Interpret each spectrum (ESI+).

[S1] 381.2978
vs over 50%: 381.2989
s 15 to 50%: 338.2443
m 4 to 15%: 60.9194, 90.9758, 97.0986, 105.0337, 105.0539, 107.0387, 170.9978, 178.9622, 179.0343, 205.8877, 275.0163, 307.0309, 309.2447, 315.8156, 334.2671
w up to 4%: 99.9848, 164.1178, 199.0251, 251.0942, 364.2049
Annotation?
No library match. No formula scored well. Small ions: 164.1178 C9H14N3+, 105.0539 C4H9O3+.

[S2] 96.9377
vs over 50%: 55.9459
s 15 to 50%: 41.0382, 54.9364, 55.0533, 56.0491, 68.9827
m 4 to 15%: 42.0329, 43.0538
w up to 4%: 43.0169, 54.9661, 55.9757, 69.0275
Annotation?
Likely inorganic or metal-containing ion. (p = 0.80).

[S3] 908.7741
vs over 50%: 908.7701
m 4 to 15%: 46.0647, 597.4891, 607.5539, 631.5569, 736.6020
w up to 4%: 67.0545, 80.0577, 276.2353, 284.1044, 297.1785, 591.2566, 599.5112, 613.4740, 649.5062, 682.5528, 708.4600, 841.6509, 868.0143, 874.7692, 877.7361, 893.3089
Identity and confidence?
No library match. No formula scored well. Small ions: 67.0545 C5H7+, 46.0647 C2H8N+.

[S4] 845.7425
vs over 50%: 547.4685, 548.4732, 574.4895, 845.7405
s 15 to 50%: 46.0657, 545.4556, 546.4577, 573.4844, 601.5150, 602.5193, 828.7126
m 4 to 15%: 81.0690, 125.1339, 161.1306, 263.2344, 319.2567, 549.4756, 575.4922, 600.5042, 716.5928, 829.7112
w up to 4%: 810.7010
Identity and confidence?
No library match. No formula scored well. Mass differences fit NH3 to 828.7126. Small ions: 46.0657 C2H8N+.

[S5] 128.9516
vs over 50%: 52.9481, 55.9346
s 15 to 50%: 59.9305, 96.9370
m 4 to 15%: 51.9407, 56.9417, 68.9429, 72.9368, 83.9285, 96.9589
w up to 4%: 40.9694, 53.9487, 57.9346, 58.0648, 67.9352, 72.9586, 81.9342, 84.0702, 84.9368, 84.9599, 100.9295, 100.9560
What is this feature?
Likely inorganic or metal-containing ion. (p = 0.80).

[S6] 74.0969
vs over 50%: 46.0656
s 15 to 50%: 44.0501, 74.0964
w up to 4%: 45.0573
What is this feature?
Composition C4H12N+; not identified further. May be an in-source fragment. (p = 0.98).
Peak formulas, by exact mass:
- m/z 44.0501 C2H6N+ loss of C2H6
- m/z 46.0656 C2H8N+ loss of C2H4
- m/z 74.0964 precursor

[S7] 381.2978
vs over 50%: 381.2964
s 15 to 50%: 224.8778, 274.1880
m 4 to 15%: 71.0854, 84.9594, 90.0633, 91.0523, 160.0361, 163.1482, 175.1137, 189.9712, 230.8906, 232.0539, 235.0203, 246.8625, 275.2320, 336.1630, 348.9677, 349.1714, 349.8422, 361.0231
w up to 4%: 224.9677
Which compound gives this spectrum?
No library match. No formula scored well. Small ions: 163.1482 C12H19+, 71.0854 C5H11+.

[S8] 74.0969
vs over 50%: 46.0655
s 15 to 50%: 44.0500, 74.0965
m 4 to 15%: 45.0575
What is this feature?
Composition C4H12N+; not identified further. May be an in-source fragment. (p = 0.98).
Peak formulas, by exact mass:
- m/z 44.0500 C2H6N+ loss of C2H6
- m/z 46.0655 C2H8N+ loss of C2H4
- m/z 74.0965 precursor

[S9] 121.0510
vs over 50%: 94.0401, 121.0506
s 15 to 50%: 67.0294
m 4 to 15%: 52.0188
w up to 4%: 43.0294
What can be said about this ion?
[M+H]+ of C5H4N4, probably Purine, c1ncc2nc[nH]c2n1. (p = 0.86).
Peak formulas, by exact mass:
- m/z 52.0188 C3H2N+ loss of C2H3N3
- m/z 67.0294 C3H3N2+ loss of C2H2N2
- m/z 94.0401 C4H4N3+ loss of HCN
- m/z 121.0506 precursor
Possible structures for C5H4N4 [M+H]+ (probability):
- Purine, c1ncc2nc[nH]c2n1 86%
- other 14%

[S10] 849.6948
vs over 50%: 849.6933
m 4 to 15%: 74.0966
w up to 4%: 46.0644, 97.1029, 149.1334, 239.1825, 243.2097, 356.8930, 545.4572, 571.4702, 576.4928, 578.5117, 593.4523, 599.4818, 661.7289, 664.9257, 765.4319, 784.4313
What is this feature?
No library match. No formula scored well. Small ions: 74.0966 C4H12N+, 46.0644 C2H8N+.

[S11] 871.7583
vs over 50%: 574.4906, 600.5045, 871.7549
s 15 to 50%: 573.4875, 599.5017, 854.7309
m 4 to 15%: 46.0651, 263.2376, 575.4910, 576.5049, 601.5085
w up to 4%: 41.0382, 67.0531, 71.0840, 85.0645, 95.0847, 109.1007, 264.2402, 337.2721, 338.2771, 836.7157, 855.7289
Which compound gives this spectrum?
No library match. No formula scored well. Mass differences fit NH3 to 854.7309. Small ions: 46.0651 C2H8N+.

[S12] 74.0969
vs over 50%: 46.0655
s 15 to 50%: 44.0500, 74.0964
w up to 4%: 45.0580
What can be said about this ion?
Composition C4H12N+; not identified further. May be an in-source fragment. (p = 0.98).
Peak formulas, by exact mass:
- m/z 44.0500 C2H6N+ loss of C2H6
- m/z 46.0655 C2H8N+ loss of C2H4
- m/z 74.0964 precursor

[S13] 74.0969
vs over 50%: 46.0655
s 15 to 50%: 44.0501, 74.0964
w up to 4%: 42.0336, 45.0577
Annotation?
Composition C4H12N+; not identified further. May be an in-source fragment. (p = 0.98).
Peak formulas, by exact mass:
- m/z 44.0501 C2H6N+ loss of C2H6
- m/z 46.0655 C2H8N+ loss of C2H4
- m/z 74.0964 precursor

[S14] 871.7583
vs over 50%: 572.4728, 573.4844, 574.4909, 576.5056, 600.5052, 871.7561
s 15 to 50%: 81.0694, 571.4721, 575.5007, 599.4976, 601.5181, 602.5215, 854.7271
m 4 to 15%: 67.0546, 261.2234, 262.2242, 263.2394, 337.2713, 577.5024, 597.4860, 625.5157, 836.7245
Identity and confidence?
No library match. No formula scored well. Small ions: 81.0694 C6H9+, 67.0546 C5H7+.

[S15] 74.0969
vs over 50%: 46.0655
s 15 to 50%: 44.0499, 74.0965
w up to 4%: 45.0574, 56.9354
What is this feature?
Composition C4H12N+; not identified further. May be an in-source fragment. (p = 0.98).
Peak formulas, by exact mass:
- m/z 44.0499 C2H6N+ loss of C2H6
- m/z 46.0655 C2H8N+ loss of C2H4
- m/z 74.0965 precursor

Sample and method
Sample origin: Homo sapiens
Mass spectrometer: 6545 Q-TOF LC/MS
Study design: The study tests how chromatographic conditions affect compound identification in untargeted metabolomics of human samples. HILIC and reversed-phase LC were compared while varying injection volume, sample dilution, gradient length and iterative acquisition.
Dose: 15 uL injection
Data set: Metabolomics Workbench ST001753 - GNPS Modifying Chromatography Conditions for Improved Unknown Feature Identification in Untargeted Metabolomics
